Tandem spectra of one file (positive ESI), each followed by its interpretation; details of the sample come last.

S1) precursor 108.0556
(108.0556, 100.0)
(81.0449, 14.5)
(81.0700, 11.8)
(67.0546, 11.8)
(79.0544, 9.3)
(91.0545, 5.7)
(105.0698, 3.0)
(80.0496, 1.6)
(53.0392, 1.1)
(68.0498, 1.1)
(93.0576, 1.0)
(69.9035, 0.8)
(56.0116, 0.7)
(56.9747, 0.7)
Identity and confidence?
Best ion formula, uncertain: C5H6N3+. Retention 681 s.

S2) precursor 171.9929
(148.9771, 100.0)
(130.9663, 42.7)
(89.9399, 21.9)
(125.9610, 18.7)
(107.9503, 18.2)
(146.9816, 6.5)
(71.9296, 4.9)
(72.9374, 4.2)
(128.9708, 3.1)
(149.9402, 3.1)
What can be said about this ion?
Likely inorganic or metal-containing ion. (p = 0.80). Retention 718 s.

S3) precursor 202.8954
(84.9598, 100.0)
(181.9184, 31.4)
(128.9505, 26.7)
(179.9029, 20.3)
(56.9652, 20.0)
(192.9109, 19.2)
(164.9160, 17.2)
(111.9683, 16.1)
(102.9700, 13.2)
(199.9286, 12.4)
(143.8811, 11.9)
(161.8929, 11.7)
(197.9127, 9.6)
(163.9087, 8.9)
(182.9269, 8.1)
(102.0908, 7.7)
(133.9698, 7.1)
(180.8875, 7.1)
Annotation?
Likely inorganic or metal-containing ion. (p = 0.65). Retention 725 s.

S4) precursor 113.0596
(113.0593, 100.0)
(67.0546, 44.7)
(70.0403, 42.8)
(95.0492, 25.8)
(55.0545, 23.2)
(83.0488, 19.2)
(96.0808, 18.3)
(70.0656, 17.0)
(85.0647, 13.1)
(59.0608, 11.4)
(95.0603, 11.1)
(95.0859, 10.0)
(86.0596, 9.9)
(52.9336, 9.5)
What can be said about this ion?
Precursor loses H2O to 95.0492, CO to 85.0647, CH2O to 83.0488, CH2O2 to 67.0546. Fragments with one fitting formula: 95.0492 C6H7O+, 85.0647 C5H9O+, 83.0488 C5H7O+, 70.0403 C2H4N3+, 67.0546 C5H7+, 59.0608 C2H7N2+, 55.0545 C4H7+. Retention 579 s.

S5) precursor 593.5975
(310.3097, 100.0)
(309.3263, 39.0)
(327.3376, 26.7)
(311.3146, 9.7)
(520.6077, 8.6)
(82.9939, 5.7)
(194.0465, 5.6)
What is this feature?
Likely CCCCCCCCCCCCCCCCCC(=O)NCCNC(=O)CCCCCCCCCCCCCCCCC or a close isomer (C38H76N2O2, [M+H]+). Likely class: Fatty Acyls. (p = 0.75). Retention 605 s.
Ranked candidates for C38H76N2O2 [M+H]+: CCCCCCCCCCCCCCCCCC(=O)NCCNC(=O)CCCCCCCCCCCCCCCCC 75%; none of these 25%
Peak formulas, by exact mass: 327.3376 C20H43N2O+; 310.3097 C20H40NO+; 309.3263 C20H41N2+

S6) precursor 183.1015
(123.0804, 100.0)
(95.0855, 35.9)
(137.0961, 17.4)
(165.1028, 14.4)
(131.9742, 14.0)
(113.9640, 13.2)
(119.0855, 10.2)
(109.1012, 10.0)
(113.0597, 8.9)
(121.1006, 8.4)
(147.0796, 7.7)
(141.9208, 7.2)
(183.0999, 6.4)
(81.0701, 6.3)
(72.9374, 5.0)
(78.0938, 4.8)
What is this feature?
Likely formula C10H14O3 ([M+H]+, ion C10H15O3+). (p = 0.84). Retention 458 s.
Peak formulas, by exact mass: 183.0999 precursor; 147.0796 C10H11O+; 137.0961 C9H13O+; 123.0804 C8H11O+; 121.1006 C9H13+; 119.0855 C9H11+; 113.0597 C6H9O2+; 109.1012 C8H13+; 95.0855 C7H11+; 81.0701 C6H9+

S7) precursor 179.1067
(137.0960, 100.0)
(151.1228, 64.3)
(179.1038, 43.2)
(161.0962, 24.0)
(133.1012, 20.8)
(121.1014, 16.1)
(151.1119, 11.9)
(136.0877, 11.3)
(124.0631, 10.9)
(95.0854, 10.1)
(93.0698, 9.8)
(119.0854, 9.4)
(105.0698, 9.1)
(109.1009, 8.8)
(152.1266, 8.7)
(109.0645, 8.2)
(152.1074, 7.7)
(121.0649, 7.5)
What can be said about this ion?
Likely formula C11H14O2 ([M+H]+, ion C11H15O2+). (p = 0.89). Retention 514 s.
Peak formulas, by exact mass: 161.0962 C11H13O+; 151.1119 C10H15O+; 137.0960 C9H13O+; 136.0877 C9H12O+•; 133.1012 C10H13+; 121.1014 C9H13+; 121.0649 C8H9O+; 119.0854 C9H11+; 109.1009 C8H13+; 109.0645 C7H9O+; 105.0698 C8H9+; 95.0854 C7H11+; 93.0698 C7H9+

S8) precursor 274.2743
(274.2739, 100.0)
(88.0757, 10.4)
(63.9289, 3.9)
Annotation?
Likely formula C16H35NO2 ([M+H]+, ion C16H36NO2+). This scan alone may not settle the call. (p = 0.88). Retention 540 s.
Ranked candidates: Lauryldiethanolamine, CCCCCCCCCCCCN(CCO)CCO as [M+H]+ 37%; Palmitic acid, CCCCCCCCCCCCCCCC(=O)O as [M+NH4]+ 14%; none of these 49%
Peak formulas, by exact mass: 274.2739 precursor; 88.0757 C4H10NO+

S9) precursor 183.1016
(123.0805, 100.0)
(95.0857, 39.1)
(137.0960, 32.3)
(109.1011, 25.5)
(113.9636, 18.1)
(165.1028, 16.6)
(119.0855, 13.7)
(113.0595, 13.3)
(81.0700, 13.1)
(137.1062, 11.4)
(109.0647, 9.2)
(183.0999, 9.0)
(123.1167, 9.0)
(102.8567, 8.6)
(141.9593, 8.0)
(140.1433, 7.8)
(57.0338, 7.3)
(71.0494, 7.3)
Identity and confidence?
Likely formula C10H14O3 ([M+H]+, ion C10H15O3+). (p = 0.79). Retention 518 s.
Peak formulas, by exact mass: 183.0999 precursor; 137.0960 C9H13O+; 123.0805 C8H11O+; 119.0855 C9H11+; 113.0595 C6H9O2+; 109.1011 C8H13+; 109.0647 C7H9O+; 95.0857 C7H11+; 81.0700 C6H9+; 71.0494 C4H7O+; 57.0338 C3H5O+

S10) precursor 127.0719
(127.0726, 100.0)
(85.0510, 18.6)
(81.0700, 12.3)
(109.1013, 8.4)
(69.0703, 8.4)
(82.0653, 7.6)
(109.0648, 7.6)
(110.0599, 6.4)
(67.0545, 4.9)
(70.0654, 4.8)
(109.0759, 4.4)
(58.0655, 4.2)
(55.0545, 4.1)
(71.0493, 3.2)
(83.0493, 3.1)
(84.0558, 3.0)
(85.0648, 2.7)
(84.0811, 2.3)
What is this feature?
Fragments with one fitting formula: 84.0558 C3H6N3+, 58.0655 C3H8N+. Retention 456 s.

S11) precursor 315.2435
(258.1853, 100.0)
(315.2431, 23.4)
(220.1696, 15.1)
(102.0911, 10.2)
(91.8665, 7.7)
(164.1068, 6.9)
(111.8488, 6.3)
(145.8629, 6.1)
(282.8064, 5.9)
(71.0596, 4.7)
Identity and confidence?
Best ion formula, uncertain: C20H31N2O+. (p = 0.88). Retention 542 s.
Peak formulas, by exact mass: 315.2431 precursor; 258.1853 C17H24NO+; 220.1696 C14H22NO+; 164.1068 C10H14NO+; 102.0911 C5H12NO+; 71.0596 C3H7N2+

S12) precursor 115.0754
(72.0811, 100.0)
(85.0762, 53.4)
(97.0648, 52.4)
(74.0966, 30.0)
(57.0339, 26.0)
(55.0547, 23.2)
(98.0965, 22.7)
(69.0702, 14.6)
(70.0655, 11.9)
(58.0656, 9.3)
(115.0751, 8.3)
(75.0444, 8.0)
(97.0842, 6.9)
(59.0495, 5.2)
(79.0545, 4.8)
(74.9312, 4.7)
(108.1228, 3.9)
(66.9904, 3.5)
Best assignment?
Precursor loses H2O to 97.0648, CH2O2 to 69.0702, C2H4O2 to 55.0547. Fragments with one fitting formula: 97.0648 C6H9O+, 85.0762 C4H9N2+, 75.0444 C3H7O2+, 70.0655 C4H8N+, 69.0702 C5H9+, 59.0495 C3H7O+, 58.0656 C3H8N+, 57.0339 C3H5O+, 55.0547 C4H7+. Retention 544 s.

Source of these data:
Organism or sample type: Pseudomonas psychrophila
Mass spectrometer: Q Exactive
Preparation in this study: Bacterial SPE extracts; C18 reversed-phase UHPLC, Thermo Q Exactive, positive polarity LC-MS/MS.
Sample: treatment: 3 mM iron added; dose: 3 mM; method: C18 RP, positive, Q Exactive
Project: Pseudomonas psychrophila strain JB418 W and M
